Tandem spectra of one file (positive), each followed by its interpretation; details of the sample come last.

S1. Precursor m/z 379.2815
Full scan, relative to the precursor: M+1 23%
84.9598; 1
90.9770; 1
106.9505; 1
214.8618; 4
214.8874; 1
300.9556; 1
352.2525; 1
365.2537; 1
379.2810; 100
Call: Ion formula probably C21H40NaO4+. This ion alone may not settle the call. tR 10.2 min. Collision energy 40.

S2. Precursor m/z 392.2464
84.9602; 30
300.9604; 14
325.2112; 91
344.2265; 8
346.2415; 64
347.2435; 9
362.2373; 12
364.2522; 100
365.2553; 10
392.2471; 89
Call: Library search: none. No formula scored well. Losses from the precursor: CO to 364.2522, CH2O2 to 346.2415. The spectrum may be mixed. tR 10.2 min. Collision energy 40.

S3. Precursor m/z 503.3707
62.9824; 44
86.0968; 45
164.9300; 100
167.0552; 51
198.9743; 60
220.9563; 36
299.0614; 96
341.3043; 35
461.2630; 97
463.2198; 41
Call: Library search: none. No formula scored well. Small ions: 86.0968 C5H12N+. The spectrum may be mixed. tR 10.2 min. Collision energy 40.

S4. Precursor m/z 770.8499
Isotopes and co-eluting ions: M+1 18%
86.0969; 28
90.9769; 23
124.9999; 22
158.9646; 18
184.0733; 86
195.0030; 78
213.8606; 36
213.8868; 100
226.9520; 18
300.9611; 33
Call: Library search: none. No formula scored well. Small ions: 86.0969 C5H12N+. tR 10.2 min. Collision energy 40.

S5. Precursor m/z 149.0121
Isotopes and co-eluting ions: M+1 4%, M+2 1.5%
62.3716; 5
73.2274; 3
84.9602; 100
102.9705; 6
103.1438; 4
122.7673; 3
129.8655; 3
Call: Probably not a sample metabolite as such: calcium adduct ion, CaC3H9O4+. A better scan would help confirm this. Confidence 0.94. tR 10.2 min. Collision energy 40.

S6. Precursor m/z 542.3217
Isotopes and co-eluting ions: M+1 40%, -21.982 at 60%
67.0548; 5 (C5H7+)
71.0737; 5
81.0704; 6 (C6H9+)
86.0969; 21 (C5H12N+)
104.1073; 100 (C5H14NO+)
146.9817; 19 (C2H5NaO4P+)
300.9733; 6
337.2740; 6 (C21H37O3+)
483.2479; 54 (C23H41NaO7P+ (C3H9N lost))
542.3215; 44 (precursor)
Call: Likely formula C26H50NO7P ([M+Na]+, ion C26H50NNaO7P+). Likely class: Glycerophospholipids. Confidence 0.96. tR 10.2 min. Collision energy 40.

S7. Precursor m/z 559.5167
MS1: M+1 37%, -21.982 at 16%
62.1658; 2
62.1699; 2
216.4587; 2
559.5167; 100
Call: Ion formula C34H68N2NaO2+; adduct and structure open. This ion alone may not settle the call. tR 10.2 min. Collision energy 40.

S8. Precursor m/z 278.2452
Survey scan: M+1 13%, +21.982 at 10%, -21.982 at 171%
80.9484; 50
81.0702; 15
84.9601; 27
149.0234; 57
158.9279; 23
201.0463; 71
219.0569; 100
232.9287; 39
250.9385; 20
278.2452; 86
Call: Ion formula C16H33NNaO+; adduct and structure open. This ion alone may not settle the call. Much of the strong signal is not assigned to this ion. tR 10.3 min. Collision energy 40.

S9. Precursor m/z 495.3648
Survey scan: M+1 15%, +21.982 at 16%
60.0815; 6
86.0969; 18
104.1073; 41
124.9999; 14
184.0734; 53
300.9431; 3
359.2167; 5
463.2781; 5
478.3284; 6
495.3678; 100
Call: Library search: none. Ranked ion formulas (unconfirmed): C23H52N4O5P+ 0.39. Small ions: 104.1073 C5H14NO+, 86.0969 C5H12N+, 60.0815 C3H10N+. tR 10.3 min. Collision energy 40.

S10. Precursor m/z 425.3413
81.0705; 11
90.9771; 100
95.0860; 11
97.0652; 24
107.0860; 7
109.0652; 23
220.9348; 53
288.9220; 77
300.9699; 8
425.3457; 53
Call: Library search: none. No formula scored well. Small ions: 109.0652 C7H9O+, 107.0860 C8H11+, 97.0652 C6H9O+, 95.0860 C7H11+, 81.0705 C6H9+. The spectrum may be mixed. tR 10.3 min. Collision energy 40.

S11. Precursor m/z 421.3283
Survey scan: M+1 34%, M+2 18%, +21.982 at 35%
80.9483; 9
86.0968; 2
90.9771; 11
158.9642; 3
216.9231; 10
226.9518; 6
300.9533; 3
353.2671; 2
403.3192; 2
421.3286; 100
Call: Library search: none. No formula scored well. Losses from the precursor: H2O to 403.3192, C5H8 to 353.2671. Small ions: 86.0968 C5H12N+. tR 10.3 min. Collision energy 40.

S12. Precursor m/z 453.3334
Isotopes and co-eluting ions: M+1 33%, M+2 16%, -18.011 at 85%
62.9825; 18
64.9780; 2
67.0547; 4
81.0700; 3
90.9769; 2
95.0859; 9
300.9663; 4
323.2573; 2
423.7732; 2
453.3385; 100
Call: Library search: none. No formula scored well. Small ions: 95.0859 C7H11+, 81.0700 C6H9+, 67.0547 C5H7+. tR 10.3 min. Collision energy 40.

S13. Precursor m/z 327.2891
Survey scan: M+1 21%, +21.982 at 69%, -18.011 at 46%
56.9655; 8
57.0343; 10 (C3H5O+)
57.0706; 34 (C4H9+)
71.0862; 19 (C5H11+)
81.0706; 7 (C6H9+)
85.1019; 10 (C6H13+)
95.0860; 9 (C7H11+)
295.1977; 6
313.2046; 42
327.2912; 100 (precursor)
Call: Ion formula C20H39O3+; adduct and structure open. Likely class: Glycerolipids. Confidence 1.00. tR 10.3 min. Collision energy 40.

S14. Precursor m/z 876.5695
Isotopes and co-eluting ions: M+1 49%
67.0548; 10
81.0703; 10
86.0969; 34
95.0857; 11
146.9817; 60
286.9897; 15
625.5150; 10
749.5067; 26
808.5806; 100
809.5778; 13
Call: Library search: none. No formula scored well. Small ions: 95.0857 C7H11+, 86.0969 C5H12N+, 81.0703 C6H9+, 67.0548 C5H7+. tR 10.3 min. Collision energy 40.

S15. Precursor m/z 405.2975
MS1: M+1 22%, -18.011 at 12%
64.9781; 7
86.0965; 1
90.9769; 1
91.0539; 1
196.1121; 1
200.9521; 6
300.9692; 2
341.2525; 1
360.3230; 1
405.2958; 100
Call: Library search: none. No formula scored well. Small ions: 91.0539 C7H7+, 86.0965 C5H12N+. tR 10.3 min. Collision energy 40.

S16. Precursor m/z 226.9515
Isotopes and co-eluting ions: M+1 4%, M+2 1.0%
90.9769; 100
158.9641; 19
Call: Probably not a sample metabolite as such: salt cluster ion, C3HO4F3Na3+. Confidence 0.97. tR 10.3 min. Collision energy 40.

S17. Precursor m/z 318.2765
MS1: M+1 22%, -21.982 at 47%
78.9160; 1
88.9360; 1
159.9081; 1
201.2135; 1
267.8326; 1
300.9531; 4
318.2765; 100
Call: Ion formula C19H37NNaO+; adduct and structure open. This ion alone may not settle the call. tR 10.3 min. Collision energy 40.

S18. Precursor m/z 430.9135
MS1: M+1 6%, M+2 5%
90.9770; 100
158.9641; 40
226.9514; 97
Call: Reads as inorganic or metal-containing ion. Confidence 0.80. tR 10.3 min. Collision energy 40.

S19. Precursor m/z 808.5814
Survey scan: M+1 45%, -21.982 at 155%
67.0550; 12 (C5H7+)
69.0705; 15 (C5H9+)
71.0735; 11
81.0704; 15 (C6H9+)
86.0969; 55 (C5H12N+)
95.0860; 13 (C7H11+)
146.9817; 100 (C2H5NaO4P+)
625.5155; 48
749.5085; 53 (C41H75NaO8P+ (C3H9N lost))
808.5821; 59 (precursor)
Call: Ion formula probably C44H84NNaO8P+. Confidence 0.77. tR 10.3 min. Collision energy 40.

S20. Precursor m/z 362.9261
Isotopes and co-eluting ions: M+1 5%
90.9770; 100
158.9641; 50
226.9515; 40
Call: Reads as inorganic or metal-containing ion. Confidence 0.80. tR 10.3 min. Collision energy 40.

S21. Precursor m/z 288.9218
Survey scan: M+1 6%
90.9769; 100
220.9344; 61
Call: Reads as inorganic or metal-containing ion. Confidence 0.80. tR 10.3 min. Collision energy 40.

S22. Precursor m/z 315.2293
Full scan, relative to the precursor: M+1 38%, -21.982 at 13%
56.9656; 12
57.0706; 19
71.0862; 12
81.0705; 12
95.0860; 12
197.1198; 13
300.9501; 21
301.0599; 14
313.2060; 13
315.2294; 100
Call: Ion formula C19H32NaO2+; adduct and structure open. This ion alone may not settle the call. tR 10.3 min. Collision energy 40.

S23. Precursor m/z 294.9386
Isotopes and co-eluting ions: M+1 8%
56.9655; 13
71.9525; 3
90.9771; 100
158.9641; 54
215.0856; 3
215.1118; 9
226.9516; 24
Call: Reads as inorganic or metal-containing ion. Confidence 0.80. tR 10.3 min. Collision energy 40.

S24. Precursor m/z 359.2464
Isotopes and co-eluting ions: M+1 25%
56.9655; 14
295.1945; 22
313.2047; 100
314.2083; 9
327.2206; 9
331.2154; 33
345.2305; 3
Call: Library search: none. No formula scored well. Losses from the precursor: C2H4 to 331.2154, C2H6O to 313.2047. tR 10.3 min. Collision energy 40.

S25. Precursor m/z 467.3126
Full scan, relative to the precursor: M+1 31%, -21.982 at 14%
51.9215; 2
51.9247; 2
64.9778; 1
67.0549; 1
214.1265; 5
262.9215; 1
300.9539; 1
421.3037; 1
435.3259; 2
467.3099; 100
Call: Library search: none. No formula scored well. Small ions: 67.0549 C5H7+. tR 10.3 min. Collision energy 40.

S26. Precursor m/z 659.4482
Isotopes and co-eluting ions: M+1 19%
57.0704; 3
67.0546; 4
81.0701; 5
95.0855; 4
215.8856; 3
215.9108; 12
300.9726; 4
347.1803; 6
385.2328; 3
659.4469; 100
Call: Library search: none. No formula scored well. Small ions: 95.0855 C7H11+, 81.0701 C6H9+, 67.0546 C5H7+, 57.0704 C4H9+. tR 10.4 min. Collision energy 40.

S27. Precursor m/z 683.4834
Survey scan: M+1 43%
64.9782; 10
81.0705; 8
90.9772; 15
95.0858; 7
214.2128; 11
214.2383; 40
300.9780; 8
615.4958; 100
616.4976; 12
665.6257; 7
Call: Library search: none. No formula scored well. Small ions: 95.0858 C7H11+, 81.0705 C6H9+. tR 10.4 min. Collision energy 40.

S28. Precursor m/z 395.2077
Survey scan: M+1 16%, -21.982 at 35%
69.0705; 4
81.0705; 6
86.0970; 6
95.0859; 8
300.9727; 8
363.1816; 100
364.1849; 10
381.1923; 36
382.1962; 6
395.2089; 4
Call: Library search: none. No formula scored well. Losses from the precursor: CH4O to 363.1816. Small ions: 95.0859 C7H11+, 86.0970 C5H12N+, 81.0705 C6H9+. tR 10.4 min. Collision energy 40.

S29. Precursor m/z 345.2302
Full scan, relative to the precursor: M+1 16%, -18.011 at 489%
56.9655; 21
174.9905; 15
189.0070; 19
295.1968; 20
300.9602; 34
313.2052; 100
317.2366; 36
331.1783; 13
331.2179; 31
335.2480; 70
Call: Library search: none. No formula scored well. Losses from the precursor: CO to 317.2366, CH4O to 313.2052. tR 10.4 min. Collision energy 40.

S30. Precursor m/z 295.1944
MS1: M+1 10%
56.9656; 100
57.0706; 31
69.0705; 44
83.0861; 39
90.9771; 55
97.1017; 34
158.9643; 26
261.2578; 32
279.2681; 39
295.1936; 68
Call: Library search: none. No formula scored well. Small ions: 97.1017 C7H13+, 83.0861 C6H11+, 69.0705 C5H9+, 57.0706 C4H9+. tR 10.4 min. Collision energy 40.

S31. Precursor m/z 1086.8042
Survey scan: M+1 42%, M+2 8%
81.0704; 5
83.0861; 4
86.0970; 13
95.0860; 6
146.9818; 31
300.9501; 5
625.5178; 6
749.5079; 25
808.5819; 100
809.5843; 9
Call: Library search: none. No formula scored well. Small ions: 95.0860 C7H11+, 86.0970 C5H12N+, 81.0704 C6H9+. tR 10.4 min. Collision energy 40.

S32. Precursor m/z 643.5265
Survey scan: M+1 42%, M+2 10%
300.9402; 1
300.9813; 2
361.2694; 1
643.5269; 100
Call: Ion formula C39H72NaO5+; adduct and structure open. A better scan would help confirm this. tR 10.4 min. Collision energy 40.

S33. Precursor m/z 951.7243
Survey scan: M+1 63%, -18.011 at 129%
67.0549; 7 (C5H7+)
79.0548; 3 (C6H7+)
81.0704; 7 (C6H9+)
93.0702; 3 (C7H9+)
95.0859; 5 (C7H11+)
109.1014; 2 (C8H13+)
214.0039; 6
353.2299; 5 (C18H34NaO5+)
671.4897; 5
951.7336; 100 (precursor)
Call: Ion formula probably C57H100NaO9+. tR 10.4 min. Collision energy 40.

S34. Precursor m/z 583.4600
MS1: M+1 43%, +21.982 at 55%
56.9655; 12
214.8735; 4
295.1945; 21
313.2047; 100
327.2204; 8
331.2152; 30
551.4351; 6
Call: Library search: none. Ranked ion formulas (unconfirmed): C33H64N2O4P+ 0.84. Top candidate: [M+H]+ of C33H63N2O4P. If C33H64N2O4P+: peaks explained: 551.4351 C32H60N2O3P+, 331.2152 C16H32N2O3P+. tR 10.4 min. Collision energy 40.

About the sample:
Sample origin: Triticum aestivum
Instrument: Thermo Q Exactive HF-X Orbitrap
Sample: extract: 80% methanol; method: positive polarity, C18; material: grain; strain: Zhoumai 22; cultivar: ZM22; chromatography: Reversed phase; Thermo Hypersil GOLD C18 (100 x 2.1mm, 1.9um)
Dataset: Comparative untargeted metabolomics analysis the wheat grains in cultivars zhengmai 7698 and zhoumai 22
